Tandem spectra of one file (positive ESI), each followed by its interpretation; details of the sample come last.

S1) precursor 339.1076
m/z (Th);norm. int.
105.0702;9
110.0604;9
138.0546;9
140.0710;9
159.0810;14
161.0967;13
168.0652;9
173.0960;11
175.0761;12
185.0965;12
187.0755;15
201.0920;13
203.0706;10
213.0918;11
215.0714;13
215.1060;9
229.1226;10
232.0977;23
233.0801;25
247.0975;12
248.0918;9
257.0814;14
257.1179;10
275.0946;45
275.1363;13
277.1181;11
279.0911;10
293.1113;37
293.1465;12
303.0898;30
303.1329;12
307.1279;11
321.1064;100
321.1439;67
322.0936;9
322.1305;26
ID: By mass alone: 140.0710 C7H10NO2+, 110.0604 C6H8NO+, 105.0702 C8H9+. Retention 2.6 min.

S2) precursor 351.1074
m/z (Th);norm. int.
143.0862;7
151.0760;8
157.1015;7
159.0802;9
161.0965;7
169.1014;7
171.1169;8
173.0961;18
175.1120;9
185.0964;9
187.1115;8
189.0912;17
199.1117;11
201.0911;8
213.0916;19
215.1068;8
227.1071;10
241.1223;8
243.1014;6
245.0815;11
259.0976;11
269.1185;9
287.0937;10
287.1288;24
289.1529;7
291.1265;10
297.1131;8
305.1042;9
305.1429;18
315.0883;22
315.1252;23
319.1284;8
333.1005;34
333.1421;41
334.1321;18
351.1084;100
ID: By mass alone: 157.1015 C12H13+, 151.0760 C9H11O2+, 143.0862 C11H11+. Retention 3.4 min.

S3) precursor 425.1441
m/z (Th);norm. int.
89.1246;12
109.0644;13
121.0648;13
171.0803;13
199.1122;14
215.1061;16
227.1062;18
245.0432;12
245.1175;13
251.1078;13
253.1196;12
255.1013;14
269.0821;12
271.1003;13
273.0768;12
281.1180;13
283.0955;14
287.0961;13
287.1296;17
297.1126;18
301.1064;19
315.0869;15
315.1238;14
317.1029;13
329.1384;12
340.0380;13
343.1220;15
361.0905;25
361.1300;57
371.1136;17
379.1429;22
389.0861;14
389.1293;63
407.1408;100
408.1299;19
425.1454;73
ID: Tentative composition C20H25O10+. Retention 3.3 min.

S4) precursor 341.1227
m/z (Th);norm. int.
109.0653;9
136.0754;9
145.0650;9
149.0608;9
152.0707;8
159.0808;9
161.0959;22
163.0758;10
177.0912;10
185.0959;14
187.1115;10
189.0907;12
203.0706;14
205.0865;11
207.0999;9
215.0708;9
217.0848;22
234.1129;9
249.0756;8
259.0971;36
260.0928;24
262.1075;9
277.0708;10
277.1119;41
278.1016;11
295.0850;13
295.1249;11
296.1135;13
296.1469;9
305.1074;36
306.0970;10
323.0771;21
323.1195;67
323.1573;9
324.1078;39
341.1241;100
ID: Tentative composition C16H21O8+. A better scan would help confirm this. Retention 2.7 min.

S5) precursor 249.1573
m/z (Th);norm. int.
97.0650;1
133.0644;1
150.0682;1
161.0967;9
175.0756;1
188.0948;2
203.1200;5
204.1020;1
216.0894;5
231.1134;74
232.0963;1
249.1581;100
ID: The ion is C12H22N2NaO2+. Another ion of the same compound would help confirm this. Retention 3.0 min.

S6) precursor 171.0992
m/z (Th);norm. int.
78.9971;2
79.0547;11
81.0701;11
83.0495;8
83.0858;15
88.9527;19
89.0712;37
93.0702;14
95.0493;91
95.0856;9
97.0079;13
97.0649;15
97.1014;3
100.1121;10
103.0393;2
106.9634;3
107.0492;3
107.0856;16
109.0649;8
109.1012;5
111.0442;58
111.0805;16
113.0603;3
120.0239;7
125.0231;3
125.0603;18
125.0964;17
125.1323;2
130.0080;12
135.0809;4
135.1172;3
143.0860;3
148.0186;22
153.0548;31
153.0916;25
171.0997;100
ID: By mass alone: 125.0603 C7H9O2+, 111.0442 C6H7O2+, 97.0649 C6H9O+, 95.0493 C6H7O+. Retention 3.2 min.

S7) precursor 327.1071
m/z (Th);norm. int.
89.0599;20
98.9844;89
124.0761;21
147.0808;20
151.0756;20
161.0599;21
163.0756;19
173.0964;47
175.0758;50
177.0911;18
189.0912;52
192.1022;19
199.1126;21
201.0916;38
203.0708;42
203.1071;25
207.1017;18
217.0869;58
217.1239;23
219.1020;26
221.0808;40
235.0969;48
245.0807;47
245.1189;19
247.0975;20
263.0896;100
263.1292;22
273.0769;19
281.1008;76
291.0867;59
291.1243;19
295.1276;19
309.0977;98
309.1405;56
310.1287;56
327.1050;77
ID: Ion C15H19O8+, likely [M+H]+ of C15H18O8; structure open. Confidence 0.76. Retention 3.1 min.
Peak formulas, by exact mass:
  327.1050 = precursor
  309.0977 = C15H17O7+ (H2O lost)
  291.0867 = C15H15O6+ (2 H2O lost)
  273.0769 = C15H13O5+ (3 H2O lost)
  247.0975 = C14H15O4+ (CH4O4 lost)
  245.0807 = C14H13O4+ (CH6O4 lost)
  235.0969 = C13H15O4+ (C2H4O4 lost)
  221.0808 = C12H13O4+
  219.1020 = C13H15O3+
  217.0869 = C13H13O3+
  207.1017 = C12H15O3+
  203.1071 = C13H15O2+
  203.0708 = C12H11O3+
  201.0916 = C13H13O2+
  189.0912 = C12H13O2+
  177.0911 = C11H13O2+
  175.0758 = C11H11O2+
  173.0964 = C12H13O+
  163.0756 = C10H11O2+
  161.0599 = C10H9O2+
  151.0756 = C9H11O2+
  147.0808 = C10H11O+
  89.0599 = C4H9O2+

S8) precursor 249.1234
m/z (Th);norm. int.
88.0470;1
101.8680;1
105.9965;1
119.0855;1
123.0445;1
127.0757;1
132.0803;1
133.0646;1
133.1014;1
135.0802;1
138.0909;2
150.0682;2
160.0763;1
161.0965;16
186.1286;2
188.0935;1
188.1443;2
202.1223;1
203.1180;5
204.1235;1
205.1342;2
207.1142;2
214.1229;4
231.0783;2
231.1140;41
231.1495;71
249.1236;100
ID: Tentative composition C13H17N2O3+. Retention 2.5 min.

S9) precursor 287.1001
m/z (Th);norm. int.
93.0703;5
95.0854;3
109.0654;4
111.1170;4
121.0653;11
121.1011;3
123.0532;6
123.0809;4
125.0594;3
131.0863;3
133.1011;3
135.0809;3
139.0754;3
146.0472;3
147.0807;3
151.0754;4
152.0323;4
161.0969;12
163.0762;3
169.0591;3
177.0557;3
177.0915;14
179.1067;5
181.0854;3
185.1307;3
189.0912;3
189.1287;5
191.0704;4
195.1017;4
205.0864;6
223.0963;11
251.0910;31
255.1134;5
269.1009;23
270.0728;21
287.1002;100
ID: The ion is C13H16N2NaO4+. Class: Carboxylic acids and derivatives. Another ion of the same compound would help confirm this. Confidence 0.98. Retention 3.5 min.
Peak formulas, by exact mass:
  287.1002 = precursor
  223.0963 = C12H15O4+ (CHN2Na lost)
  205.0864 = C12H13O3+ (CH3N2NaO lost)
  195.1017 = C11H15O3+ (C2HN2NaO lost)
  191.0704 = C11H11O3+ (C2H5N2NaO lost)
  189.0912 = C12H13O2+ (CH3N2NaO2 lost)
  181.0854 = C10H13O3+
  179.1067 = C11H15O2+
  177.0915 = C11H13O2+
  177.0557 = C10H9O3+
  169.0591 = C5H10N2NaO3+
  163.0762 = C10H11O2+
  161.0969 = C11H13O+
  152.0323 = C5H7NNaO3+
  151.0754 = C9H11O2+
  147.0807 = C10H11O+
  146.0472 = C8H6N2O+•
  139.0754 = C8H11O2+
  135.0809 = C9H11O+
  133.1011 = C10H13+
  131.0863 = C10H11+
  125.0594 = C7H9O2+
  123.0809 = C8H11O+
  123.0532 = C4H8N2NaO+
  121.1011 = C9H13+
  121.0653 = C8H9O+
  109.0654 = C7H9O+
  95.0854 = C7H11+
  93.0703 = C7H9+

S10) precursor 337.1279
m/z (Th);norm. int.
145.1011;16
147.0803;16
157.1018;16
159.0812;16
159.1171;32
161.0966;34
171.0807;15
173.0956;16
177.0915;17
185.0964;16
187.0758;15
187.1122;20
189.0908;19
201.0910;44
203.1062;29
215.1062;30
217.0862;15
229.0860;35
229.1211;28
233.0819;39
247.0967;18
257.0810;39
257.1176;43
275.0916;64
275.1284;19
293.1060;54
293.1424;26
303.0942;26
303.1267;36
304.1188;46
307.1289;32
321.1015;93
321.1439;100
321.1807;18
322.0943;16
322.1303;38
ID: Likely calcium adduct ion: CaC12H24N3O4Na+. Confidence 0.69. Retention 3.3 min.

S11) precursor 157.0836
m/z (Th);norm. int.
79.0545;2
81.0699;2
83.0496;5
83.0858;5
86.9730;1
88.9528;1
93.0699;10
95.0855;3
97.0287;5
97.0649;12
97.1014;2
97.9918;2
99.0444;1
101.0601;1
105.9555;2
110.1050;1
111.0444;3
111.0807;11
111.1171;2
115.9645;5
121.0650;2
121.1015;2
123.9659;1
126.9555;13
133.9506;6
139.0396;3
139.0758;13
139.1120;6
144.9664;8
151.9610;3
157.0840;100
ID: By mass alone: 111.0444 C6H7O2+, 101.0601 C5H9O2+, 99.0444 C5H7O2+, 97.0287 C5H5O2+, 83.0496 C5H7O+. Retention 2.2 min.

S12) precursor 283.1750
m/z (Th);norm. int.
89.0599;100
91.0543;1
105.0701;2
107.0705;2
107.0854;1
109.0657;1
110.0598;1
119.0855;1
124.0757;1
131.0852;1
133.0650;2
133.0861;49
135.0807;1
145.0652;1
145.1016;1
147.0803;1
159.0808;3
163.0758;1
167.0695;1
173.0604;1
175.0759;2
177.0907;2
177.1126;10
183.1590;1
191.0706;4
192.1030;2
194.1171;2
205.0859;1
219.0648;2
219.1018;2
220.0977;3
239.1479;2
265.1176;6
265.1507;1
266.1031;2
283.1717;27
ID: Likely Hexaethylene glycol, OCCOCCOCCOCCOCCOCCO (C12H26O7, [M+H]+). Class: Organooxygen compounds. Confidence 0.82. Retention 2.9 min.
Peak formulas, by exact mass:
  177.1126 = C8H17O4+ from *CCOCCOCCOCCO
  133.0861 = C6H13O3+ from *CCOCCOCCO
  89.0599 = C4H9O2+ from *CCOCCO
Ranked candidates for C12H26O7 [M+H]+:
  Hexaethylene glycol, OCCOCCOCCOCCOCCOCCO: 0.82
  not listed: 0.18

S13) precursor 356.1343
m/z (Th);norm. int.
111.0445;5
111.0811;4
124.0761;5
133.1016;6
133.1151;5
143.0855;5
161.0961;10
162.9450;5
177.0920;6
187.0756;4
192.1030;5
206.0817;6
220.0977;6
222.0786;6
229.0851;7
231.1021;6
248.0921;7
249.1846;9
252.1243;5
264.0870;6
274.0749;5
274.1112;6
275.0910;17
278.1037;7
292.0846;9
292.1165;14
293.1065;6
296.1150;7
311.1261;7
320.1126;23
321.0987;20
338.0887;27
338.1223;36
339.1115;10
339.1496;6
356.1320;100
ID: Precursor loses 2 H2O to 320.1126. By mass alone: 143.0855 C11H11+, 133.1016 C10H13+, 124.0761 C7H10NO+, 111.0811 C7H11O+, 111.0445 C6H7O2+. Retention 2.8 min.

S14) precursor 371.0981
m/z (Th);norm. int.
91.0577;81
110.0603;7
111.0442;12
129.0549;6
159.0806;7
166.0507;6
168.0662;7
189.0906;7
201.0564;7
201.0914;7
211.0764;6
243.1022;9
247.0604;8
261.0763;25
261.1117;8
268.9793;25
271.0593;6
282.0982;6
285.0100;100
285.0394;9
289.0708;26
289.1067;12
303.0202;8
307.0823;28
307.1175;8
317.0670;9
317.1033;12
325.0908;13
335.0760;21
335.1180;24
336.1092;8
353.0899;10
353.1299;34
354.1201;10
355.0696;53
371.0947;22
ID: Precursor loses CH2O2 + H2O to 307.0823. By mass alone: 168.0662 C8H10NO3+, 129.0549 C6H9O3+, 111.0442 C6H7O2+, 110.0603 C6H8NO+. Retention 2.3 min.

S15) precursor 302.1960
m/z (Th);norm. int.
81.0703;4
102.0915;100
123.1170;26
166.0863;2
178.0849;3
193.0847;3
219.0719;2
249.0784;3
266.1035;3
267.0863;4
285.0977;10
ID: By mass alone: 123.1170 C9H15+, 102.0915 C5H12NO+. Candidate ion formulas, none certain: C15H28NO5+ (score 0.49, explains 58%). Retention 2.4 min.

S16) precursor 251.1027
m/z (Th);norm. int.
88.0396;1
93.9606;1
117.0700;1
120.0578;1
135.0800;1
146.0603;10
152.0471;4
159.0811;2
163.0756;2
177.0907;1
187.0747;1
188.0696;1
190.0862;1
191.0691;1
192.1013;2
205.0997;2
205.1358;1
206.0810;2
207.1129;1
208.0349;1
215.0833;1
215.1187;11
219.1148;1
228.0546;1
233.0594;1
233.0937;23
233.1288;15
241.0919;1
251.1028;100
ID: The ion is C12H15N2O4+. Retention 2.4 min.

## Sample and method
Source given for the study: environmental samples
Acquired on: Q-Exactive
Preparation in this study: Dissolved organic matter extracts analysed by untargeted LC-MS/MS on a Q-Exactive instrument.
Sample metadata: material: seawater dissolved organic matter extract; method: Q-Exactive LC-MS/MS
Dataset: DOM Scripps Pier - 02162016
